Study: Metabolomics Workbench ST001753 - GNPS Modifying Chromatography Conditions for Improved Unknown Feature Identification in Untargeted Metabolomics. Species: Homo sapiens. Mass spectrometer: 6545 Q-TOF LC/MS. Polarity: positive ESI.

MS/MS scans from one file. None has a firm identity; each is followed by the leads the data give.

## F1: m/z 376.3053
(43.0185,6.79%) C2H3O+, (45.0344,23.52%), (55.0550,4.89%) C4H7+, (57.0697,5.60%) C4H9+, (59.0489,6.23%) C3H7O+, (69.0708,6.05%), (83.0862,32.25%) C6H11+, (89.0605,30.71%), (93.0701,11.41%) C7H9+, (95.0859,38.57%) C7H11+, (97.0652,13.68%) C6H9O+, (107.0856,18.27%) C8H11+, (109.1010,24.67%) C8H13+, (121.1007,23.08%) C9H13+, (125.0977,6.58%), (133.0861,12.55%), (135.1164,100.00%) C10H15+, (149.1318,15.83%) C11H17+, (151.0967,31.96%) C6H15O4+, (153.1271,27.05%) C10H17O+, (191.1794,24.10%) C14H23+, (209.1891,11.72%)
Likely formula C20H38O5 ([M+NH4]+, ion C20H42NO5+).

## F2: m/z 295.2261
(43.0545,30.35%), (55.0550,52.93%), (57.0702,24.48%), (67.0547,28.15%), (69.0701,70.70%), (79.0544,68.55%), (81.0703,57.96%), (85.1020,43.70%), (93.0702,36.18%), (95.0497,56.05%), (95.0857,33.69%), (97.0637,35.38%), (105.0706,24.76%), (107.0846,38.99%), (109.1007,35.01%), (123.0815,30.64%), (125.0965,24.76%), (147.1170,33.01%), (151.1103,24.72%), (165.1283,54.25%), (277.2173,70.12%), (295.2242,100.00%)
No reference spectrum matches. Formula: undetermined. By mass alone: 147.1170 C11H15+, 125.0965 C8H13O+, 109.1007 C8H13+, 107.0846 C8H11+, 95.0857 C7H11+, 93.0702 C7H9+, 81.0703 C6H9+, 79.0544 C6H7+, 69.0701 C5H9+, 67.0547 C5H7+, 57.0702 C4H9+, 43.0545 C3H7+.

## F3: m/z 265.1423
(57.0701,3.72%), (135.0429,8.34%) C8H7O2+, (153.0542,11.90%) C8H9O3+, (167.0697,11.88%) C9H11O3+ (C6H10O lost), (191.1071,2.46%), (223.1321,100.00%) C13H19O3+ (C2H2O lost)
Likely formula C15H20O4 ([M+H]+, ion C15H21O4+).

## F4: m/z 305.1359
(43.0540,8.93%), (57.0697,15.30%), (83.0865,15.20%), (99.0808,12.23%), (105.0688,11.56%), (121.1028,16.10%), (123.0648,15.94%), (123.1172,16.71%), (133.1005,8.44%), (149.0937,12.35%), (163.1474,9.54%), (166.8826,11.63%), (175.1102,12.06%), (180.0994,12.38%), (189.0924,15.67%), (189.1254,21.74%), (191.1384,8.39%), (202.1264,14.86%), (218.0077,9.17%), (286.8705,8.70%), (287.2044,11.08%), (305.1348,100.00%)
Ion formula C15H22NaO5+; adduct and structure open.

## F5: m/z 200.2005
(41.0386,24.17%) C3H5+, (43.0548,100.00%) C3H7+, (57.0699,72.95%) C4H9+, (71.0495,10.87%) C4H7O+, (71.0861,10.36%) C5H11+, (72.9365,6.64%), (74.0602,26.81%) C3H8NO+, (84.9587,9.78%), (88.0755,52.98%) C4H10NO+, (91.0537,11.48%), (92.0483,11.43%), (95.0843,6.04%) C7H11+, (97.0992,6.19%), (102.0908,39.06%) C5H12NO+ (C7H14 lost), (116.1083,6.41%), (121.9732,6.05%), (126.8757,6.13%), (129.0703,6.63%), (144.1345,9.67%), (151.8658,9.87%), (168.8681,12.01%), (200.1998,89.99%) C12H26NO+ (precursor)
Tentatively Dodecanamide, CCCCCCCCCCCC(N)=O or a related isomer (C12H25NO, [M+H]+).
Ranked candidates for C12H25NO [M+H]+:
Dodecanamide, CCCCCCCCCCCC(N)=O 0.57
not listed 0.43

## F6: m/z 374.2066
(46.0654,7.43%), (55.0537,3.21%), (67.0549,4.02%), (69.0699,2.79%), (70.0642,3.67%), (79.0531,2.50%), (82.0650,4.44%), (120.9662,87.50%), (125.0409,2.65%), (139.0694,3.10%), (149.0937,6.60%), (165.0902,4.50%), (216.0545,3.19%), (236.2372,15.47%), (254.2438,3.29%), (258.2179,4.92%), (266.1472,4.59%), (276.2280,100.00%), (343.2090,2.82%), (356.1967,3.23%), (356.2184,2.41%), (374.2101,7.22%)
Tentatively the lipid SPBP 16:1;O2 (C16H34NO5P, [M+Na]+).

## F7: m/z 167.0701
(43.0183,34.81%) C2H3O+, (55.0174,3.16%), (59.0130,6.91%) C2H3O2+, (65.0393,33.45%) C5H5+, (67.0169,2.75%), (77.0398,4.39%), (79.0565,7.61%), (93.0334,37.21%) C6H5O+ (C3H6O2 lost), (95.0855,3.96%), (97.0116,2.62%), (104.9563,3.97%), (106.0388,3.34%), (106.0504,4.85%), (107.0504,12.62%), (108.9588,2.48%), (109.0631,4.84%), (120.9912,4.26%), (121.0267,5.56%), (135.0435,100.00%) C8H7O2+ (CH4O lost), (137.0592,5.03%) C8H9O2+ (CH2O lost), (149.0232,13.32%), (167.0700,5.46%) C9H11O3+ (precursor)
Likely formula C9H10O3 ([M+H]+, ion C9H11O3+).

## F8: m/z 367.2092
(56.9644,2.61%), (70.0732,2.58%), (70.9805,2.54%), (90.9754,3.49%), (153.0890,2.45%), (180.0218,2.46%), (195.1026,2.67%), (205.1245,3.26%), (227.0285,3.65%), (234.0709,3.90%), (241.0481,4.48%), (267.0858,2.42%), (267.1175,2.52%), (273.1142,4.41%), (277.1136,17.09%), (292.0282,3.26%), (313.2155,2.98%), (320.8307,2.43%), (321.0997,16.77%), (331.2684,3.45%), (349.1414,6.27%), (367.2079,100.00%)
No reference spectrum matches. Formula: undetermined.

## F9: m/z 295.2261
(43.0546,33.96%) C3H7+, (55.0546,42.14%) C4H7+, (57.0337,40.28%) C3H5O+, (57.0698,20.94%) C4H9+, (67.0543,48.90%) C5H7+, (69.0693,26.25%) C5H9+, (71.0864,26.37%), (79.0536,34.57%) C6H7+, (81.0698,100.00%) C6H9+, (83.0855,53.27%) C6H11+, (91.0552,25.42%), (93.0703,51.22%) C7H9+, (95.0861,81.25%) C7H11+, (109.0646,23.32%) C7H9O+, (109.1009,31.27%) C8H13+, (121.1013,32.42%) C9H13+, (123.1159,27.64%) C9H15+, (133.0998,39.75%), (135.1163,20.79%) C10H15+, (149.1301,21.37%), (151.1116,23.32%) C10H15O+, (295.2268,24.90%) C18H31O3+ (precursor)
Likely formula C18H30O3 ([M+H]+, ion C18H31O3+).

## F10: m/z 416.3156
(46.0668,3.70%), (76.0392,100.00%) C2H6NO2+, (77.0391,3.73%), (85.0645,18.33%) C5H9O+, (93.0687,6.29%) C7H9+, (95.0849,8.46%) C7H11+, (105.0706,6.34%), (119.0848,4.53%) C9H11+, (120.0878,3.70%), (121.0997,9.87%), (135.1155,7.57%) C10H15+, (145.0986,4.36%), (187.1461,4.75%), (199.1471,4.34%) C15H19+, (201.1588,4.09%), (213.1645,7.30%), (215.1771,6.62%), (241.1918,4.06%), (267.2071,3.92%), (323.2722,40.58%) C24H35+ (C2H7NO3 lost), (341.2829,23.58%) C24H37O+ (C2H5NO2 lost), (416.3147,26.07%) C26H42NO3+ (precursor)
Likely Glycolithocholic acid, CC(CCC(=O)NCC(=O)O)C1CCC2C3CCC4CC(O)CCC4(C)C3CCC12C (C26H43NO4, [M+H-H2O]+).
Ranked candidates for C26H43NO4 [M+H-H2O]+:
Glycolithocholic acid, CC(CCC(=O)NCC(=O)O)C1CCC2C3CCC4CC(O)CCC4(C)C3CCC12C 0.80
not listed 0.20

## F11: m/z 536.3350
(86.0969,3.24%), (104.1069,65.28%) C5H14NO+, (184.0725,52.64%) C5H15NO4P+, (500.3131,9.17%) C26H47NO6P+ (2 H2O lost), (518.3226,100.00%) C26H49NO7P+ (H2O lost), (519.3266,15.75%)
Likely formula C26H50NO8P ([M+H]+, ion C26H51NO8P+).

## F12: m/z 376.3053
(43.0182,5.88%) C2H3O+, (45.0338,14.73%) C2H5O+, (57.0702,7.86%) C4H9+, (59.0494,8.81%) C3H7O+, (69.0700,14.78%) C5H9+, (83.0849,17.29%) C6H11+, (89.0597,32.23%), (93.0699,10.33%) C7H9+, (95.0858,40.82%) C7H11+, (97.0645,8.17%) C6H9O+, (107.0853,20.91%) C8H11+, (109.1008,30.40%) C8H13+, (121.1010,20.36%) C9H13+, (125.0943,5.11%), (133.0860,8.18%), (135.1159,100.00%) C10H15+, (149.1315,9.38%) C11H17+, (151.0958,30.79%) C6H15O4+, (151.1474,5.59%) C11H19+, (153.1270,27.00%) C10H17O+, (191.1788,21.73%) C14H23+, (209.1885,9.19%)
Likely formula C20H38O5 ([M+NH4]+, ion C20H42NO5+).

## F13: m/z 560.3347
(86.0963,3.18%), (104.1067,10.19%) C5H14NO+, (184.0724,100.00%) C5H15NO4P+, (185.0758,3.78%), (501.2471,8.83%), (542.3223,20.45%) C28H49NO7P+ (H2O lost), (543.3253,3.48%)
Likely formula C28H50NO8P ([M+H]+, ion C28H51NO8P+).

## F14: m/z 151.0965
(43.0186,13.50%) C2H3O+, (45.0339,100.00%) C2H5O+, (53.0365,4.92%), (55.0166,3.41%), (64.9498,8.89%), (65.0380,5.43%) C5H5+ (CH10O4 lost), (67.0544,14.83%) C5H7+ (CH8O4 lost), (72.9361,3.00%), (79.0534,3.10%), (81.0702,9.93%), (91.0548,5.76%), (95.0860,21.75%), (110.0326,5.21%), (123.0443,5.43%)
Tentative composition C6H15O4+.

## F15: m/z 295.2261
(55.0542,24.12%) C4H7+, (57.0702,100.00%) C4H9+, (67.0555,78.17%), (69.0708,33.62%), (71.0498,27.73%) C4H7O+, (71.0865,19.38%), (79.0538,52.10%) C6H7+, (81.0341,30.79%) C5H5O+, (81.0678,27.39%), (82.9812,18.38%), (83.0487,29.08%) C5H7O+, (83.0852,41.80%) C6H11+, (93.0702,32.42%) C7H9+, (95.0483,23.77%) C6H7O+, (95.0855,35.06%) C7H11+, (99.0805,30.57%) C6H11O+, (109.1004,42.55%) C8H13+, (121.1015,58.06%) C9H13+, (131.0854,24.24%) C10H11+, (165.1287,29.71%), (185.8605,21.74%), (277.2155,41.14%) C18H29O2+ (H2O lost)
Likely the lipid FA 18:3;O (C18H30O3, [M+H]+).

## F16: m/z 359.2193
(67.0562,9.38%), (83.0868,10.56%), (93.0709,6.48%), (95.0859,5.97%) C7H11+, (97.1021,6.34%), (99.0790,7.99%), (107.0858,6.40%) C8H11+, (109.0998,7.61%), (121.0319,5.85%), (125.9559,7.35%), (167.0725,6.19%), (181.1000,7.79%) C14H13+, (227.1764,5.50%), (258.1950,5.70%), (281.9956,8.45%), (282.9131,6.56%), (298.2785,6.23%), (300.8414,7.90%), (323.1985,19.53%), (341.2093,100.00%) C20H30NaO3+ (H2O lost), (342.2065,9.84%), (359.2184,39.01%) C20H32NaO4+ (precursor)
Likely formula C20H32O4 ([M+Na]+, ion C20H32NaO4+).

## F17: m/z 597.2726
(237.1000,0.61%), (249.1029,0.57%), (269.1231,0.77%) C11H17N4O4+, (297.1214,11.43%) C17H17N2O3+, (298.1328,0.54%) C20H16N3+, (311.1011,0.71%) C17H15N2O4+, (311.1374,13.29%) C18H19N2O3+, (313.1563,1.56%) C21H19N3+•, (408.1445,0.63%) C23H22NO6+, (419.2207,0.59%), (425.2120,0.62%), (444.1951,0.52%), (446.1722,0.52%), (464.2147,0.73%), (464.2845,0.60%), (516.7452,0.54%), (538.2606,1.14%), (565.0588,0.61%), (579.2515,0.89%), (580.2350,0.68%), (597.2687,100.00%) C34H37N4O6+ (precursor)
Likely formula C34H36N4O6 ([M+H]+, ion C34H37N4O6+).
Ranked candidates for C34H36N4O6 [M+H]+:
C=CC1=C(C)C(=O)NC1=Cc1[nH]c(C=c2[nH]c3c(c2CCC(=O)O)CCCC2=C(CC)C(=O)N=C2C=3)c(CCC(=O)O)c1C 0.11
C=CC1=C(C)C(C=c2[nH]c(=Cc3[nH]c(C=C4NC(=O)C(C)=C4C=C)c(C)c3CCC(=O)O)c(CCC(=O)OC)c2C)=NC1=O (in silico) 0.03
not listed 0.86

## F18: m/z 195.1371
(55.0545,38.70%) C4H7+, (57.0329,52.00%) C3H5O+, (57.0701,39.45%) C4H9+, (67.0534,35.60%) C5H7+, (69.0703,60.64%) C5H9+, (79.0543,83.98%) C6H7+, (81.0322,27.29%), (81.0697,100.00%) C6H9+, (83.0479,27.12%), (91.0547,49.85%) C7H7+, (93.0694,37.82%) C7H9+, (95.0844,32.91%) C7H11+, (97.0657,17.43%), (109.0634,19.02%), (120.9720,14.31%), (121.1008,14.75%) C9H13+ (C3H6O2 lost), (131.0850,25.71%) C10H11+ (C2H8O2 lost), (133.1004,43.21%) C10H13+ (C2H6O2 lost), (135.9067,13.37%), (149.1297,17.22%), (150.9175,20.32%), (153.0695,16.17%)
Likely formula C12H18O2 ([M+H]+, ion C12H19O2+).
Ranked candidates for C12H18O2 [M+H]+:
dodeca-2,10-dienedial, O=CC=CCCCCCCC=CC=O 0.07
C=C(C)C1CC=C(C)C(OC(C)=O)C1 0.06
not listed 0.87

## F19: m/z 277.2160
(45.0340,87.84%) C2H5O+, (55.0175,49.29%) C3H3O+, (55.0543,33.86%) C4H7+, (57.0699,42.24%) C4H9+, (67.0536,25.15%) C5H7+, (69.0698,59.86%) C5H9+, (79.0542,25.73%) C6H7+, (81.0692,21.98%) C6H9+, (83.0482,29.57%) C5H7O+, (89.0587,28.91%), (93.0698,100.00%) C7H9+, (95.0849,34.89%) C7H11+, (105.0694,57.91%) C8H9+, (107.0484,25.34%) C7H7O+, (107.0860,38.94%) C8H11+, (119.0838,29.71%), (147.1153,26.66%), (149.0958,20.51%) C10H13O+, (163.1100,25.10%), (201.8600,21.53%), (217.1587,41.04%) C15H21O+ (C3H8O lost), (277.2171,27.61%) C18H29O2+ (precursor)
Likely formula C18H28O2 ([M+H]+, ion C18H29O2+).

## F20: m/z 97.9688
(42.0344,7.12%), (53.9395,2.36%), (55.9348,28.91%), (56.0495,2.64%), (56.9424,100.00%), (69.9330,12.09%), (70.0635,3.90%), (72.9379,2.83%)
Reads as inorganic or metal-containing ion.

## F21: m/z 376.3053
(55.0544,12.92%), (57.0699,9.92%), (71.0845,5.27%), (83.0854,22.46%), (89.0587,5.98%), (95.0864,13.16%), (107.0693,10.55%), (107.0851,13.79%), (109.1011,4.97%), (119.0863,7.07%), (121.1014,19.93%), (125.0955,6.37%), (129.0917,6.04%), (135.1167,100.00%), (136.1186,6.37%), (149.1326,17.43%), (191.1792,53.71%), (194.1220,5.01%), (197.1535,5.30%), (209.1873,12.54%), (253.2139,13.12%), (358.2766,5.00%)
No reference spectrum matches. Tentative formulas, best first: C20H42NO5+ 0.62. The first would be C20H38O5 as [M+NH4]+. If C20H42NO5+: fragment formulas: 197.1535 C12H21O2+, 191.1792 C14H23+, 149.1326 C11H17+, 135.1167 C10H15+, 129.0917 C7H13O2+, 125.0955 C8H13O+, 121.1014 C9H13+, 109.1011 C8H13+, 107.0851 C8H11+, 107.0693 C4H11O3+, 83.0854 C6H11+, 71.0845 C5H11+, 57.0699 C4H9+, 55.0544 C4H7+.

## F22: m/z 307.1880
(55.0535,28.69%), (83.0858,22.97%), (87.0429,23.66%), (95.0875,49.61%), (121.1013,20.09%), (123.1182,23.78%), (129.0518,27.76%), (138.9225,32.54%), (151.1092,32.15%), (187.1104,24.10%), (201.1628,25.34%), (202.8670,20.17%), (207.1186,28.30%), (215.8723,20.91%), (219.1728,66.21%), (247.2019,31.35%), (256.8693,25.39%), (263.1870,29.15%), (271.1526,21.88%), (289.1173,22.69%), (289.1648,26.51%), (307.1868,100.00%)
Tentative composition C16H28NaO4+.
